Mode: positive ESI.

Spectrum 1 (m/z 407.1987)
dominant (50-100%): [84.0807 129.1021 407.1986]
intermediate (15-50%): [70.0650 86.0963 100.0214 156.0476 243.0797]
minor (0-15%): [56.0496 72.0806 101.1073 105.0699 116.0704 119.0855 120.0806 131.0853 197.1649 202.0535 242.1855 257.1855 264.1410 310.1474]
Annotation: Candidate ion formulas, none certain: C21H31N2O4S+ (score 0.62, explains 96%). Top candidate: [M+H]+ of C21H30N2O4S. Under C21H31N2O4S+: fragments: 310.1474 C16H24NO3S+, 264.1410 C15H22NOS+, 257.1855 C13H25N2O3+, 243.0797 C10H15N2O3S+, 202.0535 C8H12NO3S+, 197.1649 C11H21N2O+, 156.0476 C7H10NOS+, 131.0853 C10H11+, 129.1021 C6H13N2O+, 120.0806 C8H10N+, 119.0855 C9H11+, 116.0704 C5H10NO2+, 105.0699 C8H9+, 101.1073 C5H13N2+, 100.0214 C4H6NS+, 86.0963 C5H12N+, 84.0807 C5H10N+, 72.0806 C4H10N+, 70.0650 C4H8N+, 56.0496 C3H6N+. Elutes at 3.8 min.

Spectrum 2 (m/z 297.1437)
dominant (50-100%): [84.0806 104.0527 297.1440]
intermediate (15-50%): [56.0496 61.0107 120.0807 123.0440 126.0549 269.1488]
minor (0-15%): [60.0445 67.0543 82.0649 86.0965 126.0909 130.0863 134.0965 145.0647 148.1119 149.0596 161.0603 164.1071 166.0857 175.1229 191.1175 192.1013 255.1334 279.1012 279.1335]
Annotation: Best ion formula, uncertain: C14H21N2O5+. Likely class: Carboxylic acids and derivatives. Elutes at 3.8 min.
Annotated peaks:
  56.0496 C3H6N+
  60.0445 C2H6NO+
  67.0543 C5H7+
  82.0649 C5H8N+
  84.0806 C5H10N+
  86.0965 C5H12N+
  120.0807 C8H10N+
  123.0440 C7H7O2+
  126.0549 C6H8NO2+
  126.0909 C7H12NO+
  130.0863 C6H12NO2+
  134.0965 C9H12N+
  145.0647 C10H9O+
  148.1119 C10H14N+
  149.0596 C9H9O2+
  161.0603 C10H9O2+
  164.1071 C10H14NO+
  166.0857 C9H12NO2+
  175.1229 C11H15N2+
  191.1175 C11H15N2O+
  192.1013 C11H14NO2+
  255.1334 C12H19N2O4+ loss of C2H2O
  269.1488 C13H21N2O4+ loss of CO
  279.1335 C14H19N2O4+ loss of H2O
  297.1440 C14H21N2O5+ precursor

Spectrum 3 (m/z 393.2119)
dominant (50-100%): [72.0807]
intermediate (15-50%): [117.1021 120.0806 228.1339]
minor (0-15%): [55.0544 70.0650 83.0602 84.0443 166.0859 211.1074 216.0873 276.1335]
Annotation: Likely Val-Gln-Phe, CC(C)C(N)C(=O)NC(CCC(N)=O)C(=O)NC(Cc1ccccc1)C(=O)O or a close isomer (C19H28N4O5, [M+H]+). Likely class: Polypeptides. Elutes at 3.8 min.
Annotated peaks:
  55.0544 C4H7+
  70.0650 C4H8N+
  72.0807 C4H10N+
  83.0602 C4H7N2+
  84.0443 C4H6NO+
  117.1021 C5H13N2O+
  120.0806 C8H10N+
  166.0859 C9H12NO2+
  211.1074 C10H15N2O3+
  216.0873 C9H14NO5+
  228.1339 C10H18N3O3+
  276.1335 C14H18N3O3+
Candidates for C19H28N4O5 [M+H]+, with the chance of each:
  Val-Gln-Phe, CC(C)C(N)C(=O)NC(CCC(N)=O)C(=O)NC(Cc1ccccc1)C(=O)O: 0.74
  not listed: 0.26

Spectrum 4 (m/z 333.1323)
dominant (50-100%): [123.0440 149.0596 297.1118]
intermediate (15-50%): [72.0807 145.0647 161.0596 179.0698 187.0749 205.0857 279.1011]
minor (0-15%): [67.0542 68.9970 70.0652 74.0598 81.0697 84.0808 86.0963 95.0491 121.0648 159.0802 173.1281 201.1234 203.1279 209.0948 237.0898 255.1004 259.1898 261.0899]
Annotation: Neutral losses: 2 H2O to 297.1118, 3 H2O to 279.1011, C6H10O4 to 187.0749. Fragments with one fitting formula: 173.1281 C8H17N2O2+, 123.0440 C7H7O2+, 121.0648 C8H9O+, 86.0963 C5H12N+, 84.0808 C5H10N+, 81.0697 C6H9+, 72.0807 C4H10N+, 70.0652 C4H8N+. Elutes at 3.8 min.

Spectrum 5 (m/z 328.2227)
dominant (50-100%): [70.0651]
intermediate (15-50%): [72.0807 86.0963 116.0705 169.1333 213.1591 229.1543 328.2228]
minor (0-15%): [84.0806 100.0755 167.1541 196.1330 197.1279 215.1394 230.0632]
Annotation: Tentatively Leu-Val-Pro, CC(C)CC(N)C(=O)NC(C(=O)N1CCCC1C(=O)O)C(C)C or a related isomer (C16H29N3O4, [M+H]+). Likely class: Carboxylic acids and derivatives. Elutes at 3.8 min.
Annotated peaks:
  70.0651 C4H8N+
  72.0807 C4H10N+
  84.0806 C5H10N+
  86.0963 C5H12N+
  100.0755 C5H10NO+
  116.0705 C5H10NO2+
  167.1541 C10H19N2+
  169.1333 C9H17N2O+
  196.1330 C11H18NO2+
  197.1279 C10H17N2O2+
  213.1591 C11H21N2O2+
  215.1394 C10H19N2O3+
  229.1543 C11H21N2O3+ loss of C5H9NO
  328.2228 C16H30N3O4+ precursor
Candidates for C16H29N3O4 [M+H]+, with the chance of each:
  Ile-Val-Pro, CCC(C)C(N)C(=O)NC(C(=O)N1CCCC1C(=O)O)C(C)C: 0.14
  Leu-Val-Pro, CC(C)CC(N)C(=O)NC(C(=O)N1CCCC1C(=O)O)C(C)C: 0.06
  Val-Ile-Pro, CCC(C)C(NC(=O)C(N)C(C)C)C(=O)N1CCCC1C(=O)O: 0.06
  not listed: 0.74

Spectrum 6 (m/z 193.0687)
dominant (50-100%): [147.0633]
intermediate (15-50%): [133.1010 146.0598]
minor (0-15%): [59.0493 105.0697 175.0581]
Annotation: Likely siloxane background ion. Elutes at 3.8 min.

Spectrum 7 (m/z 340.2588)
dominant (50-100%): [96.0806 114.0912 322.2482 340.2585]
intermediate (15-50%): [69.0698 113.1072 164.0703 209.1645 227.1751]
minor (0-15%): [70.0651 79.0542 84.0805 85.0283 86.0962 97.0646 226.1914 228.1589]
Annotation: [M+H]+ of C18H33N3O3, probably O=C1CCCCCNC(=O)CCCCCNC(=O)CCCCCN1. Likely class: Lactams. Elutes at 3.8 min.
Annotated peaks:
  69.0698 C5H9+
  70.0651 C4H8N+
  79.0542 C6H7+
  84.0805 C5H10N+
  85.0283 C4H5O2+
  86.0962 C5H12N+
  96.0806 C6H10N+
  97.0646 C6H9O+
  113.1072 C6H13N2+
  114.0912 C6H12NO+
  164.0703 C9H10NO2+
  209.1645 C12H21N2O+
  226.1914 C12H24N3O+
  227.1751 C12H23N2O2+
  228.1589 C12H22NO3+
  322.2482 C18H32N3O2+ loss of H2O
  340.2585 C18H34N3O3+ precursor
Candidates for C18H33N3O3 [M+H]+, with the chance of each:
  O=C1CCCCCNC(=O)CCCCCNC(=O)CCCCCN1: 0.74
  not listed: 0.26

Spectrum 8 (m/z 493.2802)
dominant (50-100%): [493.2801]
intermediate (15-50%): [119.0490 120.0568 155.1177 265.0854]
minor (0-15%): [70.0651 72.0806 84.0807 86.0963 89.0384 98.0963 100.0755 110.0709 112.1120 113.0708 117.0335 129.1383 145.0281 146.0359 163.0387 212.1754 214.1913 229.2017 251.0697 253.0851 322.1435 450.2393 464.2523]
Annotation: Tentatively O=C1C2c3cc(ccc3OC2c2ccc(O)cc2)C2CC(O)=NCCCN1CCCCNCCCN2 or a related isomer (C28H36N4O4, [M+H]+). Elutes at 3.8 min.
Annotated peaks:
  70.0651 C4H8N+
  72.0806 C4H10N+
  84.0807 C5H10N+
  86.0963 C5H12N+
  89.0384 C7H5+
  98.0963 C6H12N+
  100.0755 C5H10NO+
  110.0709 C5H8N3+
  112.1120 C7H14N+
  113.0708 C5H9N2O+
  117.0335 C8H5O+
  119.0490 C8H7O+
  120.0568 C8H8O+•
  129.1383 C7H17N2+
  145.0281 C9H5O2+
  146.0359 C9H6O2+•
  155.1177 C8H15N2O+
  163.0387 C9H7O3+
  212.1754 C11H22N3O+
  214.1913 C11H24N3O+
  229.2017 C11H25N4O+
  251.0697 C16H11O3+
  253.0851 C16H13O3+
  265.0854 C17H13O3+
  322.1435 C20H20NO3+
  450.2393 C26H32N3O4+ loss of C2H5N
  464.2523 C27H34N3O4+ loss of CH3N
  493.2801 C28H37N4O4+ precursor
Candidates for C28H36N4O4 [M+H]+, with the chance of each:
  O=C1C2c3cc(ccc3OC2c2ccc(O)cc2)C2CC(O)=NCCCN1CCCCNCCCN2: 0.35
  O=C1CC2NCCCNCCCCN(CCCN1)C(=O)C=Cc1ccc(O)c(c1)Oc1ccc2cc1: 0.12
  O=C1CC2NCCCNCCCCN(CCCN1)C(=O)C1c3c(cccc32)OC1c1ccc(O)cc1: 0.11
  O=C1CC2NCCCCNCCCN(CCCN1)C(=O)C1c3cc2ccc3OC1c1ccc(O)cc1: 0.06
  not listed: 0.36

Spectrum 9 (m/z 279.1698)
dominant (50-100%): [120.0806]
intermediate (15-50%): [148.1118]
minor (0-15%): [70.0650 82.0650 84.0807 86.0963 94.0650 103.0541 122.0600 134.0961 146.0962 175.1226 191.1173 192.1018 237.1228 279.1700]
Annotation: Tentatively Phenylalanylisoleucine, CCC(C)C(NC(=O)C(N)Cc1ccccc1)C(=O)O or a related isomer (C15H22N2O3, [M+H]+). Likely class: Carboxylic acids and derivatives. Elutes at 3.8 min.
Annotated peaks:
  70.0650 C4H8N+
  82.0650 C5H8N+
  84.0807 C5H10N+
  86.0963 C5H12N+
  94.0650 C6H8N+
  103.0541 C8H7+
  120.0806 C8H10N+
  122.0600 C7H8NO+
  134.0961 C9H12N+
  146.0962 C10H12N+
  148.1118 C10H14N+
  175.1226 C11H15N2+
  191.1173 C11H15N2O+ loss of C4H8O2
  192.1018 C11H14NO2+ loss of C4H9NO
  237.1228 C12H17N2O3+ loss of C3H6
  279.1700 C15H23N2O3+ precursor

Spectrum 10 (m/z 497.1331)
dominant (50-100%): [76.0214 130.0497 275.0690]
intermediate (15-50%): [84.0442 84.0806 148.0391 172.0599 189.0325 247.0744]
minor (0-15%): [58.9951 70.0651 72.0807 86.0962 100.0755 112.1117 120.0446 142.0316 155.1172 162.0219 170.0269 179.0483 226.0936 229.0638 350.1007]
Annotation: Likely formula C20H24N4O9S ([M+H]+, ion C20H25N4O9S+). Likely class: Carboxylic acids and derivatives. Elutes at 3.8 min.
Annotated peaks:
  58.9951 C2H3S+
  70.0651 C4H8N+
  72.0807 C4H10N+
  76.0214 C2H6NS+
  84.0442 C4H6NO+
  84.0806 C5H10N+
  86.0962 C5H12N+
  100.0755 C5H10NO+
  112.1117 C7H14N+
  120.0446 C7H6NO+
  130.0497 C5H8NO3+
  142.0316 C6H8NOS+
  148.0391 C8H6NO2+
  155.1172 C8H15N2O+
  162.0219 C5H8NO3S+
  170.0269 C7H8NO2S+
  172.0599 C7H10NO4+
  350.1007 C12H20N3O7S+

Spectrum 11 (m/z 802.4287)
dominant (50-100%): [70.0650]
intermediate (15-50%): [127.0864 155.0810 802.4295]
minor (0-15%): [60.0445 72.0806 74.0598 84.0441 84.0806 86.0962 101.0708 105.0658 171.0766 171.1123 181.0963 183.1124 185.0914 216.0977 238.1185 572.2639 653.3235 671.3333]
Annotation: Fragments with one fitting formula: 155.0810 C7H11N2O2+, 127.0864 C6H11N2O+, 101.0708 C4H9N2O+, 86.0962 C5H12N+, 84.0441 C4H6NO+, 74.0598 C3H8NO+, 72.0806 C4H10N+, 70.0650 C4H8N+, 60.0445 C2H6NO+. Elutes at 3.8 min.

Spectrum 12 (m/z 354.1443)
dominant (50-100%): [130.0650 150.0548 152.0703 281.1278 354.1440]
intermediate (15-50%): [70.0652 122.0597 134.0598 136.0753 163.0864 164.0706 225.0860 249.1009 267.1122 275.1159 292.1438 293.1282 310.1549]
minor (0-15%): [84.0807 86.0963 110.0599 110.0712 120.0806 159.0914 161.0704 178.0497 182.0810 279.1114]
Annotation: Likely formula C19H19N3O4 ([M+H]+, ion C19H20N3O4+). Elutes at 3.9 min.
Annotated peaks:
  70.0652 C4H8N+
  84.0807 C5H10N+
  86.0963 C5H12N+
  110.0599 C6H8NO+
  110.0712 C5H8N3+
  120.0806 C8H10N+
  122.0597 C7H8NO+
  130.0650 C9H8N+
  134.0598 C8H8NO+
  136.0753 C8H10NO+
  150.0548 C8H8NO2+
  152.0703 C8H10NO2+
  159.0914 C10H11N2+
  161.0704 C9H9N2O+
  163.0864 C9H11N2O+
  164.0706 C9H10NO2+
  178.0497 C9H8NO3+
  182.0810 C9H12NO3+
  225.0860 C10H13N2O4+
  249.1009 C16H13N2O+
  267.1122 C16H15N2O2+ loss of C3H5NO2
  275.1159 C15H17NO4+•
  279.1114 C17H15N2O2+ loss of C2H5NO2
  281.1278 C17H17N2O2+ loss of C2H3NO2
  292.1438 C18H18N3O+ loss of CH2O3
  293.1282 C18H17N2O2+ loss of CH3NO2
  310.1549 C18H20N3O2+ loss of CO2
  354.1440 C19H20N3O4+ precursor
Candidates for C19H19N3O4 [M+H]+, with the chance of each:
  Cc1ncc(CO)c(C2NC(C(=O)O)Cc3c2[nH]c2ccccc32)c1O: 0.46
  Cc1ncc(CO)c(C=NC(Cc2c[nH]c3ccccc23)C(=O)O)c1O: 0.09
  O=C(O)C1=CC(=CC=NC(Cc2c[nH]c3ccccc23)C(=O)O)CCN1: 0.03
  not listed: 0.42

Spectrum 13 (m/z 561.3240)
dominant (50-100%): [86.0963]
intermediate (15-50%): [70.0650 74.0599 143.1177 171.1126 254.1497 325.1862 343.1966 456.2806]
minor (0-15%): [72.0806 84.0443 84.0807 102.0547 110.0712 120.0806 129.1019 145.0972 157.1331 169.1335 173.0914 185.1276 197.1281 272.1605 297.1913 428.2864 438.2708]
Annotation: Best ion formula, uncertain: C24H45N6O9+. Another ion of the same compound would help confirm this. Elutes at 3.9 min.
Annotated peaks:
  70.0650 C4H8N+
  72.0806 C4H10N+
  74.0599 C3H8NO+
  84.0443 C4H6NO+
  84.0807 C5H10N+
  86.0963 C5H12N+
  102.0547 C4H8NO2+
  110.0712 C5H8N3+
  120.0806 C8H10N+
  129.1019 C6H13N2O+
  143.1177 C7H15N2O+
  145.0972 C6H13N2O2+
  157.1331 C8H17N2O+
  169.1335 C9H17N2O+
  171.1126 C8H15N2O2+
  173.0914 C7H13N2O3+
  185.1276 C9H17N2O2+
  197.1281 C10H17N2O2+
  254.1497 C12H20N3O3+
  272.1605 C12H22N3O4+
  456.2806 C21H38N5O6+

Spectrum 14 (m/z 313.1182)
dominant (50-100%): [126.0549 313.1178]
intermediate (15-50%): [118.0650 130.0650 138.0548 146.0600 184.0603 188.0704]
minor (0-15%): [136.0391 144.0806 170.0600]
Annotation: Tentatively Calipyridone C, Cc1cc(O)cc(=O)n1C(Cc1c[nH]c2ccccc12)C(=O)O (C17H16N2O4, [M+H]+). Elutes at 3.9 min.
Annotated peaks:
  118.0650 C8H8N+
  126.0549 C6H8NO2+
  130.0650 C9H8N+
  136.0391 C7H6NO2+
  138.0548 C7H8NO2+
  144.0806 C10H10N+
  146.0600 C9H8NO+
  170.0600 C11H8NO+
  184.0603 C8H10NO4+
  188.0704 C11H10NO2+
  313.1178 C17H17N2O4+ precursor
Candidates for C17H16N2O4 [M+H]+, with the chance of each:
  Calipyridone C, Cc1cc(O)cc(=O)n1C(Cc1c[nH]c2ccccc12)C(=O)O: 0.53
  not listed: 0.47

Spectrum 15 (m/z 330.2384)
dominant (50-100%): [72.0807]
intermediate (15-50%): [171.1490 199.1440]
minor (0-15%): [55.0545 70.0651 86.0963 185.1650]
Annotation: Tentatively Val-Val-Ile, CCC(C)C(NC(=O)C(NC(=O)C(N)C(C)C)C(C)C)C(=O)O or a related isomer (C16H31N3O4, [M+H]+). Likely class: Polypeptides. Elutes at 3.9 min.
Annotated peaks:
  55.0545 C4H7+
  70.0651 C4H8N+
  72.0807 C4H10N+
  86.0963 C5H12N+
  171.1490 C9H19N2O+
  185.1650 C10H21N2O+
  199.1440 C10H19N2O2+
Candidates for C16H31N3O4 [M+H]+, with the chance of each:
  Val-Val-Ile, CCC(C)C(NC(=O)C(NC(=O)C(N)C(C)C)C(C)C)C(=O)O: 0.21
  Val-Ile-Val, CCC(C)C(NC(=O)C(N)C(C)C)C(=O)NC(C(=O)O)C(C)C: 0.13
  not listed: 0.66

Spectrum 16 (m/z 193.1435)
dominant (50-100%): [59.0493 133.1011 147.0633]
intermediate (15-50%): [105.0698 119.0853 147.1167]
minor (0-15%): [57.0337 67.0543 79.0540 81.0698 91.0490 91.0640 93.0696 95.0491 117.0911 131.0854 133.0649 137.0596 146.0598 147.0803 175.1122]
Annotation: Best ion formula, uncertain: C9H21O4+. Much of the strong signal is not assigned to this ion. Elutes at 3.9 min.

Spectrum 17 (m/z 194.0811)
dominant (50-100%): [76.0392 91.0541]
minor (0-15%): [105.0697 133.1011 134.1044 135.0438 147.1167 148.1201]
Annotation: [M+H]+ of C10H11NO3, probably Phenylacetylglycine, O=C(O)CNC(=O)Cc1ccccc1. Likely class: Carboxylic acids and derivatives. Elutes at 4.0 min.
Annotated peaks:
  76.0392 C2H6NO2+
  91.0541 C7H7+ benzyl/tropylium
  105.0697 C8H9+ loss of C2H3NO3
  135.0438 C8H7O2+ loss of C2H5NO
Candidates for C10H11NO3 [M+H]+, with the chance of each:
  Phenylacetylglycine, O=C(O)CNC(=O)Cc1ccccc1: 0.90
  not listed: 0.10

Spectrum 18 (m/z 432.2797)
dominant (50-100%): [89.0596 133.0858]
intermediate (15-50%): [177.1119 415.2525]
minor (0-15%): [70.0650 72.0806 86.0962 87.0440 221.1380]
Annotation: [M+NH4]+ of C18H38O10, probably Nonaethylene glycol, OCCOCCOCCOCCOCCOCCOCCOCCOCCO. Likely class: Organooxygen compounds. Elutes at 4.0 min.
Annotated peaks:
  87.0440 C4H7O2+
  89.0596 C4H9O2+
  133.0858 C6H13O3+
  177.1119 C8H17O4+
  221.1380 C10H21O5+
  415.2525 C18H39O10+ loss of NH3
Candidates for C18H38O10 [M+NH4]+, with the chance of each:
  Nonaethylene glycol, OCCOCCOCCOCCOCCOCCOCCOCCOCCO: 0.87
  not listed: 0.13

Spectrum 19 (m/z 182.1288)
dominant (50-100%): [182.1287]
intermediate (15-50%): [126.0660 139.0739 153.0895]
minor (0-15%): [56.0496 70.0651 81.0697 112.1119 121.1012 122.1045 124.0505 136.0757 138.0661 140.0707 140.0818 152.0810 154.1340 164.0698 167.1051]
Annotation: Likely formula C9H15N3O ([M+H]+, ion C9H16N3O+). A better scan would help confirm this. Elutes at 4.0 min.
Annotated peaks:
  56.0496 C3H6N+
  70.0651 C4H8N+
  81.0697 C6H9+
  112.1119 C7H14N+ loss of C2H2N2O
  124.0505 C5H6N3O+ loss of C4H10
  126.0660 C5H8N3O+ loss of C4H8
  136.0757 C8H10NO+ loss of CH6N2
  138.0661 C6H8N3O+ loss of C3H8
  139.0739 C6H9N3O+•
  140.0818 C6H10N3O+ loss of C3H6
  152.0810 C7H10N3O+ loss of C2H6
  153.0895 C7H11N3O+•
  154.1340 C8H16N3+ loss of CO
  182.1287 C9H16N3O+ precursor

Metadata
Sample origin: Mus musculus
Instrument: Q Exactive
Extract: 70% methanol
Material: feces
Genotype: wild type
Data set: BAAT knockout mouse metabolome
